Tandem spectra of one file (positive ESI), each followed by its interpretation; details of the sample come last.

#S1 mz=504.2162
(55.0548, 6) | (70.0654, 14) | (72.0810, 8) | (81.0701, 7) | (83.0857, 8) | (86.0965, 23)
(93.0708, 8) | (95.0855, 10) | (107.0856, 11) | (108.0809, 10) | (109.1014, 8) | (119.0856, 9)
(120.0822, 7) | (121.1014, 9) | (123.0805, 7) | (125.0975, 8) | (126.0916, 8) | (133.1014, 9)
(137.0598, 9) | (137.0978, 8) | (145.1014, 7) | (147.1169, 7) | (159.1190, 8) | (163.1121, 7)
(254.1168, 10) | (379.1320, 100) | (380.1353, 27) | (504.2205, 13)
Fragments with one fitting formula: 147.1169 C11H15+, 145.1014 C11H13+, 133.1014 C10H13+, 121.1014 C9H13+, 119.0856 C9H11+, 109.1014 C8H13+, 108.0809 C7H10N+, 107.0856 C8H11+, 95.0855 C7H11+, 93.0708 C7H9+, 86.0965 C5H12N+, 83.0857 C6H11+, 81.0701 C6H9+, 72.0810 C4H10N+, 70.0654 C4H8N+, 55.0548 C4H7+. Commonly read as 86.0965 (leucine or isoleucine immonium), though other structures fit. Observed at 3.0 min.

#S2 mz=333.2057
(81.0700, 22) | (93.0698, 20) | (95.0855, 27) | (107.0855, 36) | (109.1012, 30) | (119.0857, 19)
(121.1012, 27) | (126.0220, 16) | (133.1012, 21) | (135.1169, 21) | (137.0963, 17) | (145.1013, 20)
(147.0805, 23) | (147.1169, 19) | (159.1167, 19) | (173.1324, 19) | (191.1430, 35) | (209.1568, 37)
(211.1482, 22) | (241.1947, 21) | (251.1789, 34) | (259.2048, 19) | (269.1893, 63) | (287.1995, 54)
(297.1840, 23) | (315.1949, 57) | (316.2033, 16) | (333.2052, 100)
Losses from the precursor: H2O to 315.1949, 2 H2O to 297.1840, CH2O2 to 287.1995, CH2O2 + H2O to 269.1893. Fragments with one fitting formula: 173.1324 C13H17+, 159.1167 C12H15+, 147.1169 C11H15+, 145.1013 C11H13+, 135.1169 C10H15+, 133.1012 C10H13+, 121.1012 C9H13+, 119.0857 C9H11+, 109.1012 C8H13+, 107.0855 C8H11+, 95.0855 C7H11+, 93.0698 C7H9+, 81.0700 C6H9+. Observed at 3.0 min.

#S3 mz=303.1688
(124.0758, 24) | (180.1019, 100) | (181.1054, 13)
Tentative composition C17H23N2O3+. Observed at 2.7 min.
Peak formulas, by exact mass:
124.0758 C7H10NO+ (loss of C10H13NO2)
180.1019 C10H14NO2+ (loss of C7H9NO)

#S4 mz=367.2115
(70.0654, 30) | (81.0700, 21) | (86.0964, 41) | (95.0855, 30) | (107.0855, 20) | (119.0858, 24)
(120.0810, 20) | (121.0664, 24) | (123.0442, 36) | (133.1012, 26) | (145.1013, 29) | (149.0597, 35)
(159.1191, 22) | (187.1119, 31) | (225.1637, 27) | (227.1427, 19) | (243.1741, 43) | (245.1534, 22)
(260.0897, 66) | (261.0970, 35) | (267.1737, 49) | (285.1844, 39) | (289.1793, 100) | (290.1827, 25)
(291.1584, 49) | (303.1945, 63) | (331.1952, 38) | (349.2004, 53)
Losses from the precursor: H2O to 349.2004, CH2O2 + H2O to 303.1945. Fragments with one fitting formula: 145.1013 C11H13+, 133.1012 C10H13+, 120.0810 C8H10N+, 119.0858 C9H11+, 107.0855 C8H11+, 95.0855 C7H11+, 86.0964 C5H12N+, 81.0700 C6H9+, 70.0654 C4H8N+. Commonly read as 120.0810 (phenylalanine immonium), 86.0964 (leucine or isoleucine immonium), 70.0654 (proline immonium), though other structures fit. Observed at 2.8 min.

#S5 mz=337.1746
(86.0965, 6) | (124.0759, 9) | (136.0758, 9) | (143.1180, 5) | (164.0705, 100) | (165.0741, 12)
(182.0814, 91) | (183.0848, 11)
Likely formula C17H24N2O5 ([M+H]+, ion C17H25N2O5+). This scan alone may not settle the call. Observed at 2.7 min.
Peak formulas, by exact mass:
86.0965 C5H12N+
124.0759 C7H10NO+
136.0758 C8H10NO+
143.1180 C7H15N2O+ (loss of C10H10O4)
164.0705 C9H10NO2+ (loss of C8H15NO3)
182.0814 C9H12NO3+ (loss of C8H13NO2)

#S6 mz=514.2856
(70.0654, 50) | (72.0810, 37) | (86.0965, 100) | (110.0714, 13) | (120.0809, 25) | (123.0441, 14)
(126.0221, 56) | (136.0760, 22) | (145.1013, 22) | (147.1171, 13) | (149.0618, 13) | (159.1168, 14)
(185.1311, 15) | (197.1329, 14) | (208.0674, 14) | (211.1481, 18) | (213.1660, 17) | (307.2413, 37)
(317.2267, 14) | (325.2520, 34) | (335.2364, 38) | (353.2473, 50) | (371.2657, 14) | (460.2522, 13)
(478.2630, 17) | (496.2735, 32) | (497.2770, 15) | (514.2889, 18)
[M+H]+ of C26H43NO7S; a weak lead is CC(CCC(=O)NCCS(=O)(=O)O)C1CCC2C3C(O)CC4CC(O)CCC4(C)C3CC(=O)C12C or something close to it. Observed at 2.8 min.
Possible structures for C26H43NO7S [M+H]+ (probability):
0.23 CC(CCC(=O)NCCS(=O)(=O)O)C1CCC2C3C(O)CC4CC(O)CCC4(C)C3CC(=O)C12C
0.04 CC(C=CC(=O)NCCS(=O)(=O)O)C1CCC2C3C(O)C(O)C4CC(O)CCC4(C)C3CCC12C
0.73 something else
Peak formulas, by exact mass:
70.0654 C4H8N+
72.0810 C4H10N+
86.0965 C5H12N+
120.0809 C8H10N+
123.0441 C7H7O2+
126.0221 C2H8NO3S+
136.0760 C8H10NO+
145.1013 C11H13+
147.1171 C11H15+
159.1168 C12H15+
197.1329 C15H17+
211.1481 C16H19+
213.1660 C13H25S+
307.2413 C23H31+
317.2267 C24H29+ (loss of C2H15NO7S)
325.2520 C23H33O+ (loss of C3H11NO6S)
335.2364 C24H31O+ (loss of C2H13NO6S)
353.2473 C24H33O2+ (loss of C2H11NO5S)
460.2522 C26H38NO4S+ (loss of 3 H2O)
478.2630 C26H40NO5S+ (loss of 2 H2O)
496.2735 C26H42NO6S+ (loss of H2O)
514.2889 precursor

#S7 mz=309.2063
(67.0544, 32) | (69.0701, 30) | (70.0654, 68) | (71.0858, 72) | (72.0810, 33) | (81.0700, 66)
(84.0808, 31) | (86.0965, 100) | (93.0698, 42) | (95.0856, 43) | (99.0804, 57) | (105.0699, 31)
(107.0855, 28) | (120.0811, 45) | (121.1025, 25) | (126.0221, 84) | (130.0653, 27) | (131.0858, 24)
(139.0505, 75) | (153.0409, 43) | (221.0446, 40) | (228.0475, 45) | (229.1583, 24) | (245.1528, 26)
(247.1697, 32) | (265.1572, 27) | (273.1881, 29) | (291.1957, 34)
Losses from the precursor: H2O to 291.1957. Fragments with one fitting formula: 131.0858 C10H11+, 130.0653 C9H8N+, 120.0811 C8H10N+, 107.0855 C8H11+, 105.0699 C8H9+, 95.0856 C7H11+, 93.0698 C7H9+, 86.0965 C5H12N+, 84.0808 C5H10N+, 81.0700 C6H9+, 72.0810 C4H10N+, 71.0858 C5H11+, 70.0654 C4H8N+, 69.0701 C5H9+, 67.0544 C5H7+. Commonly read as 130.0653 (indole methylene), 120.0811 (phenylalanine immonium), 86.0965 (leucine or isoleucine immonium), though other structures fit. Observed at 2.7 min.

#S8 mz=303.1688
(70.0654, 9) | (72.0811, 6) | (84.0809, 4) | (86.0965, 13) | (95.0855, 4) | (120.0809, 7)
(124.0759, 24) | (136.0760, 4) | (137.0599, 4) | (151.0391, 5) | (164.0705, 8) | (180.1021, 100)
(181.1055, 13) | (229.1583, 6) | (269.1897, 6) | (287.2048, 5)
Tentative composition C17H23N2O3+. This scan alone may not settle the call. Observed at 2.6 min.
Peak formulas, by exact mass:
70.0654 C4H8N+
72.0811 C4H10N+
84.0809 C5H10N+
86.0965 C5H12N+
95.0855 C7H11+
120.0809 C8H10N+ (loss of C9H13NO3)
124.0759 C7H10NO+ (loss of C10H13NO2)
136.0760 C8H10NO+ (loss of C9H13NO2)
137.0599 C8H9O2+ (loss of C9H14N2O)
151.0391 C8H7O3+ (loss of C9H16N2)
164.0705 C9H10NO2+ (loss of C8H13NO)
180.1021 C10H14NO2+ (loss of C7H9NO)
229.1583 C16H21O+ (loss of CH2N2O2)

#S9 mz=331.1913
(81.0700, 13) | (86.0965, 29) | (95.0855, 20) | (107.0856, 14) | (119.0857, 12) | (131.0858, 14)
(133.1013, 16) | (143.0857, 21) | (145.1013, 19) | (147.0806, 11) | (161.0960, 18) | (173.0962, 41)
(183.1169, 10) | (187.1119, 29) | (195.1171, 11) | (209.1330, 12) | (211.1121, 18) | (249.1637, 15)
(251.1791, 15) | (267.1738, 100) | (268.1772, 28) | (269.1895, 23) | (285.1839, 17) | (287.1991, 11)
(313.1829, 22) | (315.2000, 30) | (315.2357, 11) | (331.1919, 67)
Fragments with one fitting formula: 145.1013 C11H13+, 143.0857 C11H11+, 133.1013 C10H13+, 131.0858 C10H11+, 119.0857 C9H11+, 107.0856 C8H11+, 95.0855 C7H11+, 86.0965 C5H12N+, 81.0700 C6H9+. Commonly read as 86.0965 (leucine or isoleucine immonium), though other structures fit. Observed at 2.8 min.

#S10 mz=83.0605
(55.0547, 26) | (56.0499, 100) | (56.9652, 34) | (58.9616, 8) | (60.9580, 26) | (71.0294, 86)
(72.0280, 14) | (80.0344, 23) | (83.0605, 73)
Composition C4H7N2+; not identified further. This scan alone may not settle the call. Observed at 2.7 min.

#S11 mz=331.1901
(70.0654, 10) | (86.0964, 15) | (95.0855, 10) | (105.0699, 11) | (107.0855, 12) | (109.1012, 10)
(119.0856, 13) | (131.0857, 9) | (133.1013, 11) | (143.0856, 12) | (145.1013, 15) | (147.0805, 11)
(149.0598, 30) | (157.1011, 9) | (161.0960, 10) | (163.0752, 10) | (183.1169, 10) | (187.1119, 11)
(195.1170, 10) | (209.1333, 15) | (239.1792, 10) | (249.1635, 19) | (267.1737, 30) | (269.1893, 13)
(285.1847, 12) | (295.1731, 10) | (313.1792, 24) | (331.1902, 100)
Losses from the precursor: H2O to 313.1792, CH2O2 to 285.1847, CH2O2 + H2O to 267.1737. Fragments with one fitting formula: 157.1011 C12H13+, 145.1013 C11H13+, 143.0856 C11H11+, 133.1013 C10H13+, 131.0857 C10H11+, 119.0856 C9H11+, 109.1012 C8H13+, 107.0855 C8H11+, 105.0699 C8H9+, 95.0855 C7H11+, 86.0964 C5H12N+, 70.0654 C4H8N+. Commonly read as 86.0964 (leucine or isoleucine immonium), 70.0654 (proline immonium), though other structures fit. Observed at 2.6 min.

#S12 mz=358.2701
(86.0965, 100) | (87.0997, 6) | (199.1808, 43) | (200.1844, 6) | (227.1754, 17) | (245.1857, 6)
Likely formula C18H35N3O4 ([M+H]+, ion C18H36N3O4+). Observed at 2.8 min.
Possible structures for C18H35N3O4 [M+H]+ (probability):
0.15 Leu-leu-leu, CC(C)CC(N)C(=O)NC(CC(C)C)C(=O)NC(CC(C)C)C(=O)O
0.04 Ile-Ile-Ile, CCC(C)C(N)C(=O)NC(C(=O)NC(C(=O)O)C(C)CC)C(C)CC
0.81 something else
Peak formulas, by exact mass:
86.0965 C5H12N+
199.1808 C11H23N2O+ (loss of C7H13NO3)
227.1754 C12H23N2O2+ (loss of C6H13NO2)
245.1857 C12H25N2O3+ (loss of C6H11NO)

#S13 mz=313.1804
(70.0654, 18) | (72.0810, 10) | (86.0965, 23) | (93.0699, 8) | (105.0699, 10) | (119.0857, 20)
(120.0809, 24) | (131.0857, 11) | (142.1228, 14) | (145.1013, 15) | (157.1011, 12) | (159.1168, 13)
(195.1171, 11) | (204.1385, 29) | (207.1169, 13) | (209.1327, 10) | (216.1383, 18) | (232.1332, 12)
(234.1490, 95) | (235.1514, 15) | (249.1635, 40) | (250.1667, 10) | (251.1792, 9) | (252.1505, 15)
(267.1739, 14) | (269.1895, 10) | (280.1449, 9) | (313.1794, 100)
Losses from the precursor: CO2 to 269.1895, CH2O2 to 267.1739, CH2O2 + H2O to 249.1635. Fragments with one fitting formula: 159.1168 C12H15+, 157.1011 C12H13+, 145.1013 C11H13+, 131.0857 C10H11+, 120.0809 C8H10N+, 119.0857 C9H11+, 105.0699 C8H9+, 93.0699 C7H9+, 86.0965 C5H12N+, 72.0810 C4H10N+, 70.0654 C4H8N+. Commonly read as 120.0809 (phenylalanine immonium), 86.0965 (leucine or isoleucine immonium), 70.0654 (proline immonium), though other structures fit. Observed at 2.6 min.

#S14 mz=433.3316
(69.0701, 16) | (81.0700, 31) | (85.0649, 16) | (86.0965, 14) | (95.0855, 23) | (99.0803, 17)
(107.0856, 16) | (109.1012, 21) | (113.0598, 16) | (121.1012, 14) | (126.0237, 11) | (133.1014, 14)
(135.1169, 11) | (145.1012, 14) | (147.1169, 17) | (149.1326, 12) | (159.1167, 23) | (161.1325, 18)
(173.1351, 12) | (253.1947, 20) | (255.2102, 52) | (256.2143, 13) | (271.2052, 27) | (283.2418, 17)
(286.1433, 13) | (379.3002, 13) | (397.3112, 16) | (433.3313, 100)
Losses from the precursor: 2 H2O to 397.3112, 3 H2O to 379.3002. Fragments with one fitting formula: 161.1325 C12H17+, 159.1167 C12H15+, 149.1326 C11H17+, 147.1169 C11H15+, 145.1012 C11H13+, 135.1169 C10H15+, 133.1014 C10H13+, 121.1012 C9H13+, 109.1012 C8H13+, 107.0856 C8H11+, 95.0855 C7H11+, 86.0965 C5H12N+, 81.0700 C6H9+, 69.0701 C5H9+. Commonly read as 86.0965 (leucine or isoleucine immonium), though other structures fit. Observed at 3.0 min.

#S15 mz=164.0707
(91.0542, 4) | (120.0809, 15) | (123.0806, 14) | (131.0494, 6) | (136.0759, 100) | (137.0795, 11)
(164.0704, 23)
[M+H-H2O]+ of C9H11NO3; a weak lead is Tyrosine, NC(Cc1ccc(O)cc1)C(=O)O or something close to it. Observed at 2.6 min.
Possible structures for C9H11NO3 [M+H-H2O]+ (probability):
0.07 Tyrosine, NC(Cc1ccc(O)cc1)C(=O)O
0.03 3-Hydroxyphenylalanine, NC(Cc1cccc(O)c1)C(=O)O
0.90 something else
Peak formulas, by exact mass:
91.0542 C7H7+ (loss of C2H3NO2)
120.0809 C8H10N+ (loss of CO2)
136.0759 C8H10NO+ (loss of CO)
164.0704 precursor

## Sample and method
Organism or sample type: Mus musculus
MS platform: Q-Exactive
Preparation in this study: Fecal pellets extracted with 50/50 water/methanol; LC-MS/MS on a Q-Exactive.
Run details: extract: 50/50 water/methanol; setting: In chamber; treatment: intermittent hypoxia (IHH); dose: 8 weeks; genotype: LDLR knockout; time: collection 10; material: feces; latitude and longitude as deposited: 32.84 N, 117.26 W; medium: high-fat diet; cage: 2
Data set: Mouse Fecal Metabolites
